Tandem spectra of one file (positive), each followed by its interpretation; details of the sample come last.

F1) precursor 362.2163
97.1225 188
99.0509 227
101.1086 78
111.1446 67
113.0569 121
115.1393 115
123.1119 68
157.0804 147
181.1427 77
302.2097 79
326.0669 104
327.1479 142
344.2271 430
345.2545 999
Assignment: The ion is C17H32NO7+. A better scan would help confirm this. Retention 895 s.

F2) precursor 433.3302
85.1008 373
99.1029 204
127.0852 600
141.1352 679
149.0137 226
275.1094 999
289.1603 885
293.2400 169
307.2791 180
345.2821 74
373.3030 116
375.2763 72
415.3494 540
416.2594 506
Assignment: Best ion formula, uncertain: C27H45O4+. A better scan would help confirm this. Much of the strong signal is not assigned to this ion. Retention 910 s.

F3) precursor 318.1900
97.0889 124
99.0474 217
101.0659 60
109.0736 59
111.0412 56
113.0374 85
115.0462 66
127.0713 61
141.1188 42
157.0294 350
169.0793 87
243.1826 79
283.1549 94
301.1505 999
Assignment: The ion is C15H28NO6+. A better scan would help confirm this. Retention 869 s.

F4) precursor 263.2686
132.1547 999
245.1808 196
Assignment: Best ion formula, uncertain: C14H35N2O2+. A better scan would help confirm this. Much of the strong signal is not assigned to this ion. Retention 882 s.

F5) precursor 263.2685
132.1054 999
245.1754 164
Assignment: Best ion formula, uncertain: C14H35N2O2+. A better scan would help confirm this. Much of the strong signal is not assigned to this ion. Retention 935 s.

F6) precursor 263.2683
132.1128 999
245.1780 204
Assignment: Best ion formula, uncertain: C14H35N2O2+. A better scan would help confirm this. Much of the strong signal is not assigned to this ion. Retention 797 s.

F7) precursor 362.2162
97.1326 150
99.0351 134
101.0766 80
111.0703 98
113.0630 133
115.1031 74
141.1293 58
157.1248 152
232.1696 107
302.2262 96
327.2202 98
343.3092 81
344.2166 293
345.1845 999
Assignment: The ion is C17H32NO7+. A better scan would help confirm this. Retention 858 s.

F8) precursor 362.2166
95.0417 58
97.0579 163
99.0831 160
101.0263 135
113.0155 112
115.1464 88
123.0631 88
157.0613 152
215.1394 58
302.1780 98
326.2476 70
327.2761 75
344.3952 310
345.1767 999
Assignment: The ion is C17H32NO7+. A better scan would help confirm this. Retention 930 s.

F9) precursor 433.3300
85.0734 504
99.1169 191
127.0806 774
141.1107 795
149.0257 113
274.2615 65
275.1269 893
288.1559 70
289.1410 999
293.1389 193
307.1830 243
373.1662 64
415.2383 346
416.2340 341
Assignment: Best ion formula, uncertain: C27H45O4+. A better scan would help confirm this. Much of the strong signal is not assigned to this ion. Retention 880 s.

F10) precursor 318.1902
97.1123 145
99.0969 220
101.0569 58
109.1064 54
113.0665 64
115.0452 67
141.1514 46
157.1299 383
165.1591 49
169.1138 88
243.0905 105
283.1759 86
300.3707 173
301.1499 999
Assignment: The ion is C15H28NO6+. A better scan would help confirm this. Retention 733 s.

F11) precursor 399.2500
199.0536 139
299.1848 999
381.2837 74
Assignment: The ion is C18H40O7P+. A better scan would help confirm this. Retention 883 s.

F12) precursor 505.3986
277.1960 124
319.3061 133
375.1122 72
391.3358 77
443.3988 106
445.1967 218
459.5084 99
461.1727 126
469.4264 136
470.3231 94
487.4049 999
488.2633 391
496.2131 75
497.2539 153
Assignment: Best ion formula, uncertain: C30H53N2O4+. A better scan would help confirm this. Retention 934 s.

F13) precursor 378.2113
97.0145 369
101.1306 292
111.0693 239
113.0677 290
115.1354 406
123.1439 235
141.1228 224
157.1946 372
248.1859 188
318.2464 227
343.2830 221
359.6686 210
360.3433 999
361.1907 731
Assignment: By mass alone: 157.1946 C11H25+. Retention 944 s.

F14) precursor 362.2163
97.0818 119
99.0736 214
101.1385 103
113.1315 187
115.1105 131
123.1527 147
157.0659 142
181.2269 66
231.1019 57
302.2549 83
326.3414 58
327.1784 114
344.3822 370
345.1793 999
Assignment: The ion is C17H32NO7+. A better scan would help confirm this. Retention 761 s.

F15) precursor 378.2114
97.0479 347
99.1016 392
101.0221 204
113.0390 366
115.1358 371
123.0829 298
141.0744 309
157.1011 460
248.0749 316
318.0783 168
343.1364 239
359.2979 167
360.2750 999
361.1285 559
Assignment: By mass alone: 157.1011 C12H13+, 113.0390 C9H5+. Retention 779 s.

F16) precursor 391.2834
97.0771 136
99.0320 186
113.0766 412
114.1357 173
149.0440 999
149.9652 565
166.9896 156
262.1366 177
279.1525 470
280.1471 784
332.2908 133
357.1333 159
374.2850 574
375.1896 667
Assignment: Best ion formula, uncertain: C24H39O4+. A better scan would help confirm this. Much of the strong signal is not assigned to this ion. Retention 824 s.

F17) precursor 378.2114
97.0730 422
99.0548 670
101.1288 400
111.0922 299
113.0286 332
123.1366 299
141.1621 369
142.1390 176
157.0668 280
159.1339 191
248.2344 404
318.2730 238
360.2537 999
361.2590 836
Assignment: By mass alone: 111.0922 C6H11N2+, 99.0548 C4H7N2O+. Retention 799 s.

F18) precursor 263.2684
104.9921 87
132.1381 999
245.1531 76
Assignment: Best ion formula, uncertain: C14H35N2O2+. Retention 736 s.
Assigned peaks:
- 132.1381 C7H18NO+

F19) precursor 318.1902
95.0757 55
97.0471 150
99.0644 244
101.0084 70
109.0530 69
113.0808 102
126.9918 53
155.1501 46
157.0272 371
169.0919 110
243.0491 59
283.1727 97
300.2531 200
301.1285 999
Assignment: The ion is C15H28NO6+. A better scan would help confirm this. Much of the strong signal is not assigned to this ion. Retention 811 s.

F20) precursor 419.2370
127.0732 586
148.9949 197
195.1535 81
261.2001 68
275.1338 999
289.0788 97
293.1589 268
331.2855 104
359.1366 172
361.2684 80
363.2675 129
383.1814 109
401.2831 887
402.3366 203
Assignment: Best ion formula, uncertain: C22H36NaO6+. A better scan would help confirm this. Retention 853 s.

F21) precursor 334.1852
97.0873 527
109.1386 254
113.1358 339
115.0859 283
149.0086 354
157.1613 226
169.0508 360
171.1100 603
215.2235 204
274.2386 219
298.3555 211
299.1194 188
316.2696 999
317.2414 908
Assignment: By mass alone: 115.0859 C5H11N2O+. Retention 896 s.

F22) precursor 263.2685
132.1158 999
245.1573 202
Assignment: Best ion formula, uncertain: C14H35N2O2+. A better scan would help confirm this. Retention 853 s.

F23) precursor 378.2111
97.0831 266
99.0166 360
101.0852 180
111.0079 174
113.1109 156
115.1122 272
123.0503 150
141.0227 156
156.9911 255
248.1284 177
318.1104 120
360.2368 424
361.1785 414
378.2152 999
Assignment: By mass alone: 115.1122 C7H15O+, 111.0079 C5H3O3+. Retention 837 s.

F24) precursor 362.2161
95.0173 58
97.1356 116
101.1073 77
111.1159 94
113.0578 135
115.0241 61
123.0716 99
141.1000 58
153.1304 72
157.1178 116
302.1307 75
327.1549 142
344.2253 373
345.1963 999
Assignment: The ion is C17H32NO7+. A better scan would help confirm this. Retention 838 s.

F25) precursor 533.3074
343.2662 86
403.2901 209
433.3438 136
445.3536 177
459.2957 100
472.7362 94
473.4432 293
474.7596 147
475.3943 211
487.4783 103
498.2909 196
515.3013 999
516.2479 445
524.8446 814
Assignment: Best ion formula, uncertain: C28H46NaO8+. A better scan would help confirm this. Retention 787 s.

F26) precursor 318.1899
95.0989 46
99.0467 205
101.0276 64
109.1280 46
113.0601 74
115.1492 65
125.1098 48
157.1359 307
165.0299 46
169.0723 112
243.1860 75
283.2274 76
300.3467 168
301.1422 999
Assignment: The ion is C15H28NO6+. A better scan would help confirm this. Much of the strong signal is not assigned to this ion. Retention 840 s.

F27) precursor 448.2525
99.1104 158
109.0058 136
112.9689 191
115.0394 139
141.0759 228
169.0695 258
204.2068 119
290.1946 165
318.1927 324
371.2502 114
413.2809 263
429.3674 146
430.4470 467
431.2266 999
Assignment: Mass differences fit NH3 to 431.2266. By mass alone: 141.0759 C5H9N4O+, 115.0394 C5H7O3+. Retention 745 s.

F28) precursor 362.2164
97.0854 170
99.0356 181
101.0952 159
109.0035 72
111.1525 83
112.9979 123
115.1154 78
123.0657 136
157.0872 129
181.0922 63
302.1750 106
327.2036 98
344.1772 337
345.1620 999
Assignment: The ion is C17H32NO7+. A better scan would help confirm this. Retention 809 s.

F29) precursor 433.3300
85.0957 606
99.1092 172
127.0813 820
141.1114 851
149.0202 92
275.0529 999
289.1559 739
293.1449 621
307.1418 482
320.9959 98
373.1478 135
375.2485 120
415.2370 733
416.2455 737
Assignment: Best ion formula, uncertain: C27H45O4+. A better scan would help confirm this. Much of the strong signal is not assigned to this ion. Retention 852 s.

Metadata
Mass spectrometer: LTQ Velos ETD
Study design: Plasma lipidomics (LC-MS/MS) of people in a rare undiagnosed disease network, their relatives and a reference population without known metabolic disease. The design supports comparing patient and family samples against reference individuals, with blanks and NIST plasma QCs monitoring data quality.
Method: LC-MS/MS lipidomics positive mode
Run type: blank
Title: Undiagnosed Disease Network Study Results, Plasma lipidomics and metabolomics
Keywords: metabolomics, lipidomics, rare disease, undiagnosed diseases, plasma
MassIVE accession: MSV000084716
